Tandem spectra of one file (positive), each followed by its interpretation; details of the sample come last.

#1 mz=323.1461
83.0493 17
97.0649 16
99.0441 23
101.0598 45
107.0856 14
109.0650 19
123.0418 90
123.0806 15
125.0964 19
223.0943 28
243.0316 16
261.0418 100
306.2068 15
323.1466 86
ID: Ion formula probably C15H24NaO6+. Another ion of the same compound would help confirm this. Retention time: 3.0 min.
Fragment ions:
  83.0493 C5H7O+
  97.0649 C6H9O+
  99.0441 C5H7O2+
  101.0598 C5H9O2+
  107.0856 C8H11+
  109.0650 C7H9O+
  123.0418 C5H8NaO2+
  123.0806 C8H11O+
  125.0964 C8H13O+ loss of C7H11NaO5
  223.0943 C10H16NaO4+ loss of C5H8O2
  323.1466 precursor

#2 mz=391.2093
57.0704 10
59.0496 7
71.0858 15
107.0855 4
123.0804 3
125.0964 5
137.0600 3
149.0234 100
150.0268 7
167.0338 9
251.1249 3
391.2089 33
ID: Ion formula probably C20H32NaO6+. Retention time: 3.5 min.
Fragment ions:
  57.0704 C4H9+
  59.0496 C3H7O+
  71.0858 C5H11+
  125.0964 C8H13O+
  149.0234 C8H5O3+
  167.0338 C8H7O4+
  391.2089 precursor

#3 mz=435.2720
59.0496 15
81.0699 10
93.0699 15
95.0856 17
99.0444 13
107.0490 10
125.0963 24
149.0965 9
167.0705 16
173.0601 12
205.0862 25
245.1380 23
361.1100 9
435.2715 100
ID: By mass alone: 167.0705 C9H11O3+, 149.0965 C10H13O+, 125.0963 C8H13O+, 107.0490 C7H7O+, 99.0444 C5H7O2+, 95.0856 C7H11+, 93.0699 C7H9+, 81.0699 C6H9+, 59.0496 C3H7O+. Ranked ion formulas (unconfirmed): C23H40NaO6+, score 0.09. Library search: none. Retention time: 3.5 min.

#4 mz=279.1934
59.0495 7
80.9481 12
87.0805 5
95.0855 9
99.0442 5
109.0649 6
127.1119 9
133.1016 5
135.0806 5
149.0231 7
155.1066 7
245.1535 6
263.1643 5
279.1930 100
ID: By mass alone: 155.1066 C9H15O2+, 127.1119 C8H15O+, 99.0442 C5H7O2+, 95.0855 C7H11+, 87.0805 C5H11O+, 59.0495 C3H7O+. No formula scored well. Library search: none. Retention time: 3.5 min.

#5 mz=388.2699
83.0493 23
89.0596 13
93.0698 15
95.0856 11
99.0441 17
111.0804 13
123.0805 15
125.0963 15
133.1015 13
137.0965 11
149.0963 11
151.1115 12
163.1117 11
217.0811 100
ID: Ion formula probably C20H38NO6+. Retention time: 3.6 min.
Fragment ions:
  83.0493 C5H7O+
  89.0596 C4H9O2+
  93.0698 C7H9+
  95.0856 C7H11+
  99.0441 C5H7O2+
  111.0804 C7H11O+
  123.0805 C8H11O+
  125.0963 C8H13O+
  133.1015 C10H13+
  137.0965 C9H13O+
  149.0963 C10H13O+
  151.1115 C10H15O+
  163.1117 C11H15O+

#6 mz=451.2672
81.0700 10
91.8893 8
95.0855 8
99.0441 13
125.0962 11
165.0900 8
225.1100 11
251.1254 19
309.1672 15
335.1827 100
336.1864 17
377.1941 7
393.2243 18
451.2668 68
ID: C23H40NaO7+; most likely C23H40O7 as [M+Na]+. No structure assigned. Another ion of the same compound would help confirm this. Retention time: 3.8 min.
Fragment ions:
  81.0700 C6H9+
  95.0855 C7H11+
  99.0441 C5H7O2+
  125.0962 C8H13O+
  225.1100 C10H18NaO4+
  251.1254 C12H20NaO4+
  309.1672 C15H26NaO5+ loss of C8H14O2
  335.1827 C17H28NaO5+ loss of C6H12O2
  377.1941 C19H30NaO6+ loss of C4H10O
  393.2243 C20H34NaO6+ loss of C3H6O
  451.2668 precursor

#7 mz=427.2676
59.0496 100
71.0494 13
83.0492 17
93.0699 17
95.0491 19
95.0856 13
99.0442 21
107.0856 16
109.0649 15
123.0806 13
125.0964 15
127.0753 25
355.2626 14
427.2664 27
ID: A weak lead: MG 18:1;O3, C21H40O7, [M+Na]+. Another ion of the same compound would help confirm this. Retention time: 3.8 min.
Fragment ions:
  59.0496 C3H7O+
  71.0494 C4H7O+
  83.0492 C5H7O+
  93.0699 C7H9+
  95.0491 C6H7O+
  95.0856 C7H11+
  99.0442 C5H7O2+
  107.0856 C8H11+
  109.0649 C7H9O+
  123.0806 C8H11O+
  125.0964 C8H13O+
  127.0753 C7H11O2+
  427.2664 precursor

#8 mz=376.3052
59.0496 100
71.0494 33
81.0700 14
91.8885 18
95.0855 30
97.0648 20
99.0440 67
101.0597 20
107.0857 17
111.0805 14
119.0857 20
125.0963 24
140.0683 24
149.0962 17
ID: C20H42NO5+; most likely C20H38O5 as [M+NH4]+. No structure assigned. Retention time: 3.9 min.
Fragment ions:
  59.0496 C3H7O+
  71.0494 C4H7O+
  81.0700 C6H9+
  95.0855 C7H11+
  97.0648 C6H9O+
  99.0440 C5H7O2+
  101.0597 C5H9O2+
  107.0857 C8H11+
  111.0805 C7H11O+
  119.0857 C9H11+
  125.0963 C8H13O+
  149.0962 C10H13O+

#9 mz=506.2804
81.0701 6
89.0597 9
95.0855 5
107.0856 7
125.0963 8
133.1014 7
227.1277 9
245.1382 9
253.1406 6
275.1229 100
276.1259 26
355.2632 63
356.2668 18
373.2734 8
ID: By mass alone: 133.1014 C10H13+, 125.0963 C8H13O+, 107.0856 C8H11+, 95.0855 C7H11+, 89.0597 C4H9O2+, 81.0701 C6H9+. No formula scored well. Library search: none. Retention time: 3.9 min.

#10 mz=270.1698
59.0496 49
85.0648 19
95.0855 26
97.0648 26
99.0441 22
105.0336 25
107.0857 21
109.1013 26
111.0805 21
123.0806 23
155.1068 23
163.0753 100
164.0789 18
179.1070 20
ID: Ion formula probably C14H24NO4+. Another ion of the same compound would help confirm this. Retention time: 3.9 min.
Fragment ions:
  59.0496 C3H7O+
  85.0648 C5H9O+ loss of C9H15NO3
  95.0855 C7H11+ loss of C7H13NO4
  97.0648 C6H9O+ loss of C8H15NO3
  99.0441 C5H7O2+ loss of C9H17NO2
  105.0336 C7H5O+ loss of C7H19NO3
  107.0857 C8H11+ loss of C6H13NO4
  109.1013 C8H13+ loss of C6H11NO4
  111.0805 C7H11O+ loss of C7H13NO3
  123.0806 C8H11O+ loss of C6H13NO3
  155.1068 C9H15O2+ loss of C5H9NO2
  179.1070 C11H15O2+ loss of C3H9NO2

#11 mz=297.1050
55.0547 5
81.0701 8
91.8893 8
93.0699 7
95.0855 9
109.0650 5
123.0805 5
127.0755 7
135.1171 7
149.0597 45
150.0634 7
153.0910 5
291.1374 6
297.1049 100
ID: By mass alone: 127.0755 C7H11O2+, 109.0650 C7H9O+, 95.0855 C7H11+, 93.0699 C7H9+, 81.0701 C6H9+, 55.0547 C4H7+. No formula scored well. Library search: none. Retention time: 3.9 min.

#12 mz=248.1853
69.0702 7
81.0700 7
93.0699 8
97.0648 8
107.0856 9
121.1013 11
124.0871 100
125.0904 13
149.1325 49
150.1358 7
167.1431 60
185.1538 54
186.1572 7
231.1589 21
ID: C12H26NO4+; most likely C12H22O4 as [M+NH4]+. No structure assigned. Retention time: 3.9 min.
Fragment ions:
  69.0702 C5H9+ loss of C7H17NO4
  81.0700 C6H9+ loss of C6H17NO4
  93.0699 C7H9+ loss of C5H17NO4
  97.0648 C6H9O+ loss of C6H17NO3
  107.0856 C8H11+ loss of C4H15NO4
  121.1013 C9H13+ loss of C3H13NO4
  149.1325 C11H17+ loss of CH9NO4
  167.1431 C11H19O+ loss of CH7NO3
  185.1538 C11H21O2+ loss of CH5NO2
  231.1589 C12H23O4+ loss of NH3

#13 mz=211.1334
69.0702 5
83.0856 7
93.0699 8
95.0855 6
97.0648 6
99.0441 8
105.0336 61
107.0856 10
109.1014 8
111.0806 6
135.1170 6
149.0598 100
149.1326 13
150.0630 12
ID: C12H19O3+; most likely C12H18O3 as [M+H]+. No structure assigned. A better scan would help confirm this. Retention time: 4.0 min.
Ranked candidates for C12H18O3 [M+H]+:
  Jasmonic acid, CCC=CCC1C(=O)CCC1CC(=O)O (12%)
  other (88%)
Fragment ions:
  69.0702 C5H9+ loss of C7H10O3
  83.0856 C6H11+ loss of C6H8O3
  93.0699 C7H9+ loss of C5H10O3
  95.0855 C7H11+ loss of C5H8O3
  97.0648 C6H9O+ loss of C6H10O2
  99.0441 C5H7O2+ loss of C7H12O
  105.0336 C7H5O+ loss of C5H14O2
  107.0856 C8H11+ loss of C4H8O3
  109.1014 C8H13+ loss of C4H6O3
  111.0806 C7H11O+ loss of C5H8O2
  135.1170 C10H15+ loss of C2H4O3
  149.0598 C9H9O2+ loss of C3H10O
  149.1326 C11H17+ loss of CH2O3

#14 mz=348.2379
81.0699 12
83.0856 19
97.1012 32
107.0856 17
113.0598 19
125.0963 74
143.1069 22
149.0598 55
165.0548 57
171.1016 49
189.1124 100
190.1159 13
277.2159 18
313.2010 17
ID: C17H34NO6+; most likely C17H30O6 as [M+NH4]+. No structure assigned. Retention time: 4.4 min.
Fragment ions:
  81.0699 C6H9+
  83.0856 C6H11+
  97.1012 C7H13+
  107.0856 C8H11+
  113.0598 C6H9O2+
  125.0963 C8H13O+
  143.1069 C8H15O2+
  149.0598 C9H9O2+ loss of C8H25NO4
  165.0548 C9H9O3+ loss of C8H25NO3
  171.1016 C9H15O3+ loss of C8H19NO3
  189.1124 C9H17O4+ loss of C8H17NO2
  313.2010 C17H29O5+ loss of H2O + NH3

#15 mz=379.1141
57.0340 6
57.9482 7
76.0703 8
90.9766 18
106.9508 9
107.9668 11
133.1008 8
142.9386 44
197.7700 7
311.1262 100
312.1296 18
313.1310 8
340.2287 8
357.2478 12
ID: By mass alone: 57.0340 C3H5O+. No formula scored well. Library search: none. Retention time: 5.2 min.

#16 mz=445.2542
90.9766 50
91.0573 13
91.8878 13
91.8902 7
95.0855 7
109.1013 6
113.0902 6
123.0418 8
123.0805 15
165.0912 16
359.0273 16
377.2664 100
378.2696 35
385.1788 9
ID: By mass alone: 165.0912 C10H13O2+, 123.0805 C8H11O+, 109.1013 C8H13+, 95.0855 C7H11+. No formula scored well. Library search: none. Retention time: 6.4 min.

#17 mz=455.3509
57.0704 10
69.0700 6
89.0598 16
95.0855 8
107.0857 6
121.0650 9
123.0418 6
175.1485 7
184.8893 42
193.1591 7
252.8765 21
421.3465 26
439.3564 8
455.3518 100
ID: Ion formula probably C30H47O3+. A better scan would help confirm this. Retention time: 6.7 min.

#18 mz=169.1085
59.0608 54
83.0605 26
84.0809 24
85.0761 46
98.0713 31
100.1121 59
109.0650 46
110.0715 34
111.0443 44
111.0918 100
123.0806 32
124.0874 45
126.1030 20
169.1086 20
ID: Ion formula probably C7H13N4O+. Retention time: 7.1 min.
Fragment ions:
  59.0608 C2H7N2+ loss of C5H6N2O
  83.0605 C4H7N2+ loss of C3H6N2O
  84.0809 C5H10N+ loss of C2H3N3O
  85.0761 C4H9N2+ loss of C3H4N2O
  98.0713 C4H8N3+ loss of C3H5NO
  110.0715 C5H8N3+ loss of C2H5NO
  111.0918 C6H11N2+ loss of CH2N2O
  124.0874 C6H10N3+ loss of CH3NO
  126.1030 C6H12N3+ loss of HNCO
  169.1086 precursor

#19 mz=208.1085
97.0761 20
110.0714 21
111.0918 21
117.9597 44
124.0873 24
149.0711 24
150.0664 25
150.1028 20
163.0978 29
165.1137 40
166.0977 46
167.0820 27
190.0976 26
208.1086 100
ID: Ion formula probably C10H14N3O2+. Retention time: 8.3 min.
Fragment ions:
  97.0761 C5H9N2+ loss of C5H5NO2
  110.0714 C5H8N3+ loss of C5H6O2
  111.0918 C6H11N2+ loss of C4H3NO2
  124.0873 C6H10N3+ loss of C4H4O2
  149.0711 C8H9N2O+ loss of C2H5NO
  150.0664 C7H8N3O+ loss of C3H6O
  150.1028 C8H12N3+ loss of C2H2O2
  166.0977 C8H12N3O+ loss of C2H2O
  167.0820 C8H11N2O2+ loss of C2H3N
  190.0976 C10H12N3O+ loss of H2O
  208.1086 precursor

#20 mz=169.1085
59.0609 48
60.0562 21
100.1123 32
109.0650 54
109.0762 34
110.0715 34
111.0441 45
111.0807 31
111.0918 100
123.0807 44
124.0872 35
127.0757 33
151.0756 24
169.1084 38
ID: Ion formula probably C7H13N4O+. Retention time: 8.3 min.
Fragment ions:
  59.0609 C2H7N2+ loss of C5H6N2O
  109.0762 C6H9N2+ loss of CH4N2O
  110.0715 C5H8N3+ loss of C2H5NO
  111.0918 C6H11N2+ loss of CH2N2O
  124.0872 C6H10N3+ loss of CH3NO
  169.1084 precursor
